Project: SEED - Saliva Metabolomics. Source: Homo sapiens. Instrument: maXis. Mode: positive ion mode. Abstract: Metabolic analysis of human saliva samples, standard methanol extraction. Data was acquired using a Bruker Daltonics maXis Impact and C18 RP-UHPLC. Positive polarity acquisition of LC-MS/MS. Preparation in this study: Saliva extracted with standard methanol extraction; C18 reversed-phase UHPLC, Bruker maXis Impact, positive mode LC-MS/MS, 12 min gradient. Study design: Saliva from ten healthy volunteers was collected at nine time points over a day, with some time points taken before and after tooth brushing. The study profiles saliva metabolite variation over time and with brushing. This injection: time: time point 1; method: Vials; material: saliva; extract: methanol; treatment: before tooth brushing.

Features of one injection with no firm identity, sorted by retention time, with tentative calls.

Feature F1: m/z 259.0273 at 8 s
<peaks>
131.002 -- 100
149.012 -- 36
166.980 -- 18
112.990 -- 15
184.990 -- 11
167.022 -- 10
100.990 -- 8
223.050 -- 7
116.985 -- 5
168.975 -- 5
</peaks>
Reads as metal adduct ion.

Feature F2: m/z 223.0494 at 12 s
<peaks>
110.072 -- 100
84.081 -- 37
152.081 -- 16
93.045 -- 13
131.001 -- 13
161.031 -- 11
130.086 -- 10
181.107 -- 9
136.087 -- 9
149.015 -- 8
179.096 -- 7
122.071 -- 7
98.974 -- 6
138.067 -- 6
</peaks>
Small ions: 84.081 C5H10N+. Often a marker: 84.081 (lysine or pipecolate immonium); isomers are possible.

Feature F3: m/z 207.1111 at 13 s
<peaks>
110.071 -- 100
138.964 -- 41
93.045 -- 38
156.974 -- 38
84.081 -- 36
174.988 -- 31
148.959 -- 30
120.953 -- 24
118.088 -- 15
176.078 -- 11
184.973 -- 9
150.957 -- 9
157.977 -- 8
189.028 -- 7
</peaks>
Small ions: 118.088 C5H12NO2+, 84.081 C5H10N+. Often a marker: 84.081 (lysine or pipecolate immonium); isomers are possible.
